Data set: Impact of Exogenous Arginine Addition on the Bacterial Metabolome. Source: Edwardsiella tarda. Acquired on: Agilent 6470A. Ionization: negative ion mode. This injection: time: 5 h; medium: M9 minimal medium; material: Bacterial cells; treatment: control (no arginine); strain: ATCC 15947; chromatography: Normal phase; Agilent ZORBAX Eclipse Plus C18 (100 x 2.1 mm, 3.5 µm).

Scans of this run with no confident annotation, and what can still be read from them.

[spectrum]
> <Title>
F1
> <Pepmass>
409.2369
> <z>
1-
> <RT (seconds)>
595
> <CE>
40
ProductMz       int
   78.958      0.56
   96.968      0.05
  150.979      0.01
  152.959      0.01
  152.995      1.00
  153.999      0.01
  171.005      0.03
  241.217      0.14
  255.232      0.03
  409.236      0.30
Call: Likely the lipid LPA 16:0 (C19H39O7P, [M-H]-). Estimated probability 0.84.
Peak assignments: 78.958: O3P-; 96.968: H2O4P-; 152.995: C3H6O5P-; 241.217: C15H29O2-; 409.236: precursor

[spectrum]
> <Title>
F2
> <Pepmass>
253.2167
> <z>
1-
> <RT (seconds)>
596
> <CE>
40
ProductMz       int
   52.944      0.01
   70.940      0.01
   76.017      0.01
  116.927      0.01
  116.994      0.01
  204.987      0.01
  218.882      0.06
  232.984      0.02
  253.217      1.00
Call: Tentative composition C16H29O2-. May be an in-source fragment.

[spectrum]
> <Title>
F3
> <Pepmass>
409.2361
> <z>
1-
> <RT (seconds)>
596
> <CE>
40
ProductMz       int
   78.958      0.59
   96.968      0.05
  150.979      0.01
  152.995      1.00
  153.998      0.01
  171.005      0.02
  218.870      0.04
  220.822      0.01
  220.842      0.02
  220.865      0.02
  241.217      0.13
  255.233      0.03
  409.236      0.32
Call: Likely the lipid LPA 16:0 (C19H39O7P, [M-H]-). Estimated probability 0.84.
Peak assignments: 78.958: O3P-; 96.968: H2O4P-; 152.995: C3H6O5P-; 241.217: C15H29O2-; 409.236: precursor

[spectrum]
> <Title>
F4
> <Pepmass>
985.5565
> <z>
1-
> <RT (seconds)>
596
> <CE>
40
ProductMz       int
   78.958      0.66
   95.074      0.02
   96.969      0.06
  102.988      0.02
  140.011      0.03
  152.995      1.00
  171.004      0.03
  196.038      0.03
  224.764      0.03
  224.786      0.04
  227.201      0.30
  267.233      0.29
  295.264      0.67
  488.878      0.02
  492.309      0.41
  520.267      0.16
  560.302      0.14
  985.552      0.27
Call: Ion C46H87N2O16P2-, likely [2M-H]- of C23H44NO8P; structure open. Another ion of the same compound would help confirm this. Estimated probability 0.76. The spectrum may be mixed.
Peak assignments: 78.958: O3P-; 96.969: H2O4P-; 227.201: C14H27O2-; 267.233: C17H31O2-; 295.264: C19H35O2-; 985.552: precursor

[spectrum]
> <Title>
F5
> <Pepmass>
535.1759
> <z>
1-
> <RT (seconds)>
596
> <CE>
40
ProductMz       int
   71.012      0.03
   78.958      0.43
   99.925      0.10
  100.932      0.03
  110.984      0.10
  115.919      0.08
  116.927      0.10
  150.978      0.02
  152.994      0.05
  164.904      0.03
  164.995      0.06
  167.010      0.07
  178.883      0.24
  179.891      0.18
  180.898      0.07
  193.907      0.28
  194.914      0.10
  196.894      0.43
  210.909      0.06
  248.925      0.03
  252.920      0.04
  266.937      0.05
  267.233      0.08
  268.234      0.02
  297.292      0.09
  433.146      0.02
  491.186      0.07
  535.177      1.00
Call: Losses from the precursor: CO2 to 491.186. No formula scored well. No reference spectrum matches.

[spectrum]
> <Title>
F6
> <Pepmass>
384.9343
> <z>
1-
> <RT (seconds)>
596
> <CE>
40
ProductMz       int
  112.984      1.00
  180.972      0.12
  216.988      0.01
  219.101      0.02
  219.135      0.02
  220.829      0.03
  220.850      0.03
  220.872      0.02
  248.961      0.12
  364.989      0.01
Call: Probably not a sample metabolite as such: salt cluster ion, C6O6F9Na2-. Estimated probability 0.96.

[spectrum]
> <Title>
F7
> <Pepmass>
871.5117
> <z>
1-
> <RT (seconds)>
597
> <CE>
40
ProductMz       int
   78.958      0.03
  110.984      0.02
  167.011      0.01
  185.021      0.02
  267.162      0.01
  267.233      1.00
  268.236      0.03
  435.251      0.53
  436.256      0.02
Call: Tentative composition C42H81O14P2-. Another ion of the same compound would help confirm this. Estimated probability 0.72.
Peak assignments: 267.233: C17H31O2-

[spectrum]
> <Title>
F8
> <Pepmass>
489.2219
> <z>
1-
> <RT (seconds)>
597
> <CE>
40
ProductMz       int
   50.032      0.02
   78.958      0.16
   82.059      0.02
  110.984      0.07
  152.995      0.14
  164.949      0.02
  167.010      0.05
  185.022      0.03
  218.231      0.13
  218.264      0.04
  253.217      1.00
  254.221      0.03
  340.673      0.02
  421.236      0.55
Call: Ion C21H39NaO9P-, likely [M-H+HCOONa]- of C20H39O7P; structure open. Class: Glycerophospholipids. Another ion of the same compound would help confirm this. Estimated probability 0.81.
Peak assignments: 78.958: O3P-; 253.217: C16H29O2-; 421.236: C20H38O7P- loss of CHNaO2

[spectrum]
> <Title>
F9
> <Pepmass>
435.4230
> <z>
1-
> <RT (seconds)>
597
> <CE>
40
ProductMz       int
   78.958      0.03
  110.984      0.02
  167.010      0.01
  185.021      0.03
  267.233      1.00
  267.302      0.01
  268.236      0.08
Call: Tentative formulas, best first: C29H55O2- (50% of fragment height). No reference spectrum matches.

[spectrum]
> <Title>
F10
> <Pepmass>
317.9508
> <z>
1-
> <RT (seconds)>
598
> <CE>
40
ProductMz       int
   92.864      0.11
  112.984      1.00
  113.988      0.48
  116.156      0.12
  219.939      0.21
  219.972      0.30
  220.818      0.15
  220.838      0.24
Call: Likely inorganic or metal-containing ion. Estimated probability 0.65.

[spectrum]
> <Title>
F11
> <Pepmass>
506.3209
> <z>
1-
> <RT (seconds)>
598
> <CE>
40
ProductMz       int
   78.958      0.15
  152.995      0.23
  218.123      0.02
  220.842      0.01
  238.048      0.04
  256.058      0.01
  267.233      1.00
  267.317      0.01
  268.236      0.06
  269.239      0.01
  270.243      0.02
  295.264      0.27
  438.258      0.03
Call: Tentative composition C25H49NO7P-. Estimated probability 0.58. The spectrum may be mixed.
Peak assignments: 78.958: O3P-; 152.995: C3H6O5P-; 267.233: C17H31O2-; 295.264: C19H35O2-

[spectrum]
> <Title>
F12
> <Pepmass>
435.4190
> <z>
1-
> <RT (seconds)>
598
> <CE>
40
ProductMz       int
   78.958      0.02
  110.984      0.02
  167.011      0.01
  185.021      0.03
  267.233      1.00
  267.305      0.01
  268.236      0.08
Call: Tentative formulas, best first: C29H55O2- (56% of fragment height). Top candidate: [M-H]- of C29H56O2. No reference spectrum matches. The spectrum may be mixed.

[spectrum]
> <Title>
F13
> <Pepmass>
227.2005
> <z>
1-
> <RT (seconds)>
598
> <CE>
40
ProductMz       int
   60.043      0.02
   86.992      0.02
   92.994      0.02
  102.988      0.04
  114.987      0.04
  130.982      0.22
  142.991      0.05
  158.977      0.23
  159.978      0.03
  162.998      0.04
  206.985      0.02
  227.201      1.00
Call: Tentative composition C14H27O2-. May be an in-source fragment.

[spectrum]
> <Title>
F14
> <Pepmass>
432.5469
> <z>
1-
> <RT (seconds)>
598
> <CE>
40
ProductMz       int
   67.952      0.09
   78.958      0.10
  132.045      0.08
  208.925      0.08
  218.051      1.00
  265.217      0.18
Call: Likely inorganic or metal-containing ion. This scan alone may not settle the call. Estimated probability 0.76.

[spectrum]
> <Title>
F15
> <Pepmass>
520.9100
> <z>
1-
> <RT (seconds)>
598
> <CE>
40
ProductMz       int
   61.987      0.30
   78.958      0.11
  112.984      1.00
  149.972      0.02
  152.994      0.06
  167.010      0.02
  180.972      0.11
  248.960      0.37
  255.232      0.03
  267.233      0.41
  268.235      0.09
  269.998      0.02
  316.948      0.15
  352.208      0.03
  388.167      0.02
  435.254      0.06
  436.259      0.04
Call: Likely inorganic or metal-containing ion. Estimated probability 0.80.
